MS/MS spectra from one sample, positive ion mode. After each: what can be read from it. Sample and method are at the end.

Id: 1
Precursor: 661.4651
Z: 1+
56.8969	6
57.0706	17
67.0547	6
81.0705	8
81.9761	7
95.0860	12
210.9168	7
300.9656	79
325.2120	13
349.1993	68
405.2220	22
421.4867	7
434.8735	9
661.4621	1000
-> By mass alone: 95.0860 C7H11+, 81.0705 C6H9+, 67.0547 C5H7+, 57.0706 C4H9+. Formula: undetermined. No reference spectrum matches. Observed at 11.0 min. Collision energy 40.

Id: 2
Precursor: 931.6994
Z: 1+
67.0548	57 = C5H7+
79.0548	39 = C6H7+
81.0704	47 = C6H9+
91.0547	20 = C7H7+
93.0704	28 = C7H9+
95.0858	46 = C7H11+
105.0707	16 = C8H9+
107.0858	20 = C8H11+
121.1012	14 = C9H13+
210.2427	14
289.2227	16
300.9411	50
300.9989	24
317.2092	62 = C18H30NaO3+
635.4630	22
651.4656	36 = C41H63O6+
931.7003	1000 = precursor
-> Tentative composition C57H96NaO8+. Observed at 11.0 min. Collision energy 40.

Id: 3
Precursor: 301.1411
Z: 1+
57.0706	7 = C4H9+
67.0548	11 = C5H7+
79.0544	7 = C6H7+
81.0702	11 = C6H9+
91.0546	14 = C7H7+
93.0701	14 = C7H9+
95.0857	14 = C7H11+
105.0702	16 = C8H9+
107.0856	8 = C8H11+
109.1013	6 = C8H13+
119.0858	11 = C9H11+
121.1007	12 = C9H13+
133.1012	20 = C10H13+
135.1171	8 = C10H15+
147.1170	12 = C11H15+
161.1323	12 = C12H17+
175.1488	8 = C13H19+
213.8106	16
213.8358	77
245.0793	17 = C12H14NaO4+ (C4H8 lost)
284.9891	8
301.1409	1000 = precursor
-> Tentative composition C16H22NaO4+. This scan alone may not settle the call. Observed at 11.0 min. Collision energy 40.

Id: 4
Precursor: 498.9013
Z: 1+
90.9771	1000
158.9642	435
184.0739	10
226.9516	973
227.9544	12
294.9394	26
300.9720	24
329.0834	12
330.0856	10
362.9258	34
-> Reads as salt cluster ion (C7H3O10F6Na6+). Observed at 11.0 min. Collision energy 40.

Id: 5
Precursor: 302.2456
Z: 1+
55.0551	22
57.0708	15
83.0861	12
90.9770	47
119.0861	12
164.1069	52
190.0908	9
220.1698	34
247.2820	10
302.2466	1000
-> Ion formula C18H33NNaO+; adduct and structure open. This ion alone may not settle the call. Observed at 11.0 min. Collision energy 40.

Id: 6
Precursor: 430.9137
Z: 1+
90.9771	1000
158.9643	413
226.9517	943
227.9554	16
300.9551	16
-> Likely inorganic or metal-containing ion. Observed at 11.0 min. Collision energy 40.

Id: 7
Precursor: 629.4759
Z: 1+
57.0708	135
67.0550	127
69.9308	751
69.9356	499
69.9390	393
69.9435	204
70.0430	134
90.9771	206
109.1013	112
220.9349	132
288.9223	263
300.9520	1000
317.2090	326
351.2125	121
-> Ion formula C37H66NaO6+; adduct and structure open. This scan alone may not settle the call. The spectrum may be mixed. Observed at 11.0 min. Collision energy 40.

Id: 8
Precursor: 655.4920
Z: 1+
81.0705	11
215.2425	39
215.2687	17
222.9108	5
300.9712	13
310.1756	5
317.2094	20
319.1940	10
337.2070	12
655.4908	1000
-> Tentative composition C39H68NaO6+. This scan alone may not settle the call. The spectrum may be mixed. Observed at 11.0 min. Collision energy 40.

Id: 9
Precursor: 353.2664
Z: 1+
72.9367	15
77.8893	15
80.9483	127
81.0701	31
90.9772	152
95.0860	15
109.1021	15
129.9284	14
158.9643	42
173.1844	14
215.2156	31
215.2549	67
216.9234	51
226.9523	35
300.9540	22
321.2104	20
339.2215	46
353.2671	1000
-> Tentative composition C19H38NaO4+. This scan alone may not settle the call. Observed at 11.0 min. Collision energy 40.

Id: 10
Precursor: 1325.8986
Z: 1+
110.9386	42
147.1179	48 = C11H15+
251.0477	62 = C12H12O4P+
300.9777	203
327.0370	67
327.0783	1000 = C18H16O4P+
370.0659	39
383.1402	441
384.1454	58
439.2032	870
495.2662	817
551.3288	258
563.4675	43
607.3914	896
663.4533	950
664.4573	47
710.6369	45
-> Tentatively Tris(2,4-di-tert-butylphenyl)phosphate, CC(C)(C)c1ccc(OP(=O)(Oc2ccc(C(C)(C)C)cc2C(C)(C)C)Oc2ccc(C(C)(C)C)cc2C(C)(C)C)c(C(C)(C)C)c1 or a related isomer (C42H63O4P, [2M+H]+). This ion alone may not settle the call. Observed at 11.0 min. Collision energy 40.

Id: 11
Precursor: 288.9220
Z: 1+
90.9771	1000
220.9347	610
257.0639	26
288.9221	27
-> Likely inorganic or metal-containing ion. This scan alone may not settle the call. Observed at 11.0 min. Collision energy 40.

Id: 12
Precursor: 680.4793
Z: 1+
55.0551	108 = C4H7+
57.0707	140 = C4H9+
60.0453	495
67.0549	162 = C5H7+
79.0549	117 = C6H7+
81.0706	220 = C6H9+
91.0546	106 = C7H7+
93.0704	102 = C7H9+
95.0860	265 = C7H11+
109.1011	98 = C8H13+
119.0856	324 = C9H11+
262.2532	374 = C18H32N+
280.2639	346 = C18H34NO+
298.2744	160
300.9591	354
327.0785	154 = C18H16O4P+
439.2056	123 = C26H32O4P+
495.2628	133
607.3878	141
644.5980	171
662.6073	1000
663.4517	130
-> Ion formula C42H67NO4P+; adduct and structure open. This ion alone may not settle the call. Observed at 11.0 min. Collision energy 40.

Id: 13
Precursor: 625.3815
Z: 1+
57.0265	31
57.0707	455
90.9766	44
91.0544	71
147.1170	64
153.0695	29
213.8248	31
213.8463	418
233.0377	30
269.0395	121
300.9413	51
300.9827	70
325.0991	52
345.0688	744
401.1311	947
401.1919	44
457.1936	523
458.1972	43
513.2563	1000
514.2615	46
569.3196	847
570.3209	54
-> Losses from the precursor: C4H8 to 569.3196. By mass alone: 147.1170 C11H15+, 91.0544 C7H7+, 57.0707 C4H9+. Formula: undetermined. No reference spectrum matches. Observed at 11.0 min. Collision energy 40.

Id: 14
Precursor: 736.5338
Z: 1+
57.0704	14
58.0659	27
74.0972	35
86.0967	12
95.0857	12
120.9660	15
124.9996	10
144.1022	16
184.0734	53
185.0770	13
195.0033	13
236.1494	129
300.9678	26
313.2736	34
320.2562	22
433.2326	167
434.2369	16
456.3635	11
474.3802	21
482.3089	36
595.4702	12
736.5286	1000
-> By mass alone: 144.1022 C7H14NO2+, 95.0857 C7H11+, 86.0967 C5H12N+, 74.0972 C4H12N+, 58.0659 C3H8N+, 57.0704 C4H9+. Formula: undetermined. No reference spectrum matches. Observed at 11.0 min. Collision energy 40.

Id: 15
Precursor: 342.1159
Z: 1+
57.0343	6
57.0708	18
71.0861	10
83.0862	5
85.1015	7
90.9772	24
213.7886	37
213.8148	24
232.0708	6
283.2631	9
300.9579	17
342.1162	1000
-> By mass alone: 85.1015 C6H13+, 83.0862 C6H11+, 71.0861 C5H11+, 57.0343 C3H5O+. Formula: undetermined. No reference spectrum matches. Observed at 11.0 min. Collision energy 40.

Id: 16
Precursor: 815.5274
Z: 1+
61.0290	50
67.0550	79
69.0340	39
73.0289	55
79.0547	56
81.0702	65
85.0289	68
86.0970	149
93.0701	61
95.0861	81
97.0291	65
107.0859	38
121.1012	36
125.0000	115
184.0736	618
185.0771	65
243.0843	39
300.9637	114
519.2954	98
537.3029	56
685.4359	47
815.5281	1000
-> By mass alone: 121.1012 C9H13+, 107.0859 C8H11+, 97.0291 C5H5O2+, 95.0861 C7H11+, 93.0701 C7H9+, 86.0970 C5H12N+, 85.0289 C4H5O2+, 81.0702 C6H9+, 79.0547 C6H7+, 73.0289 C3H5O2+, 69.0340 C4H5O+, 67.0550 C5H7+, 61.0290 C2H5O2+. Formula: undetermined. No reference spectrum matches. Observed at 11.0 min. Collision energy 40.

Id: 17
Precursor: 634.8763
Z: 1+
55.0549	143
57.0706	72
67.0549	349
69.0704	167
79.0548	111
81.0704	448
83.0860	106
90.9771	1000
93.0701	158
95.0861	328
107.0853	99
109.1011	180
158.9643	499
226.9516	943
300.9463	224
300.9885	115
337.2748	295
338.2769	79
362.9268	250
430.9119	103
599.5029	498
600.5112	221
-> Likely inorganic or metal-containing ion. This scan alone may not settle the call. The spectrum may be mixed. Observed at 11.0 min. Collision energy 40.

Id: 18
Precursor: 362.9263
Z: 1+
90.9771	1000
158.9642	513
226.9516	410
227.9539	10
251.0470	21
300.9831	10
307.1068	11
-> Likely inorganic or metal-containing ion. Observed at 11.0 min. Collision energy 40.

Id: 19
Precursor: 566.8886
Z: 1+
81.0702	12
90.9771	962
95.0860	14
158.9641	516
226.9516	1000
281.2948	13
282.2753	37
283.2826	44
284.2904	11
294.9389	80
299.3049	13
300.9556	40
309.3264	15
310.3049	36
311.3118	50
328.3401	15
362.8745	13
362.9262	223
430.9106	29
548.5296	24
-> Likely inorganic or metal-containing ion. Observed at 11.0 min. Collision energy 40.

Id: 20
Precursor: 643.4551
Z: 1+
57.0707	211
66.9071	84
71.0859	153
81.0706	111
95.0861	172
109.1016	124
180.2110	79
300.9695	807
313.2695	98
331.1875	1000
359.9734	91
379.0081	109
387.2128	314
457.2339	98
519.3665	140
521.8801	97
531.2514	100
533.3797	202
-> Tentative composition C37H64NaO7+. This ion alone may not settle the call. Observed at 11.0 min. Collision energy 40.

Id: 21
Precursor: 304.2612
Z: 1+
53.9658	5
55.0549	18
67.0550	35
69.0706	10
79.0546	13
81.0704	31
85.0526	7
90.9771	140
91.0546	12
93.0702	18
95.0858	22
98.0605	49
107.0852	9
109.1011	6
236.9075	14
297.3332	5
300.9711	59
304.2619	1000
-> Tentative composition C18H35NNaO+. May be an in-source fragment. Observed at 11.0 min. Collision energy 40.

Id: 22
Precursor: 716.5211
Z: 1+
55.0551	25
67.0550	28
69.0705	22
73.0474	18
81.0705	27
86.0969	57 = C5H12N+
95.0861	27
98.0604	53 = C5H8NO+
109.1022	17
125.0000	43 = C2H6O4P+
134.1528	15
184.0737	234 = C5H15NO4P+
285.7251	17
300.9557	53
306.2793	1000 = C20H36NO+
307.2835	86
313.2730	22
358.8917	17
567.4044	19
-> Tentative composition C39H75NO8P+. Class: Glycerophospholipids. Observed at 11.0 min. Collision energy 40.

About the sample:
Species: Triticum aestivum
MS platform: Thermo Q Exactive HF-X Orbitrap
Sample metadata: extract: 80% methanol; method: positive polarity, C18; strain: Zhengmai 7698; material: grain; chromatography: Reversed phase; Thermo Hypersil GOLD C18 (100 x 2.1mm, 1.9um); sample source: wheat grains
Title: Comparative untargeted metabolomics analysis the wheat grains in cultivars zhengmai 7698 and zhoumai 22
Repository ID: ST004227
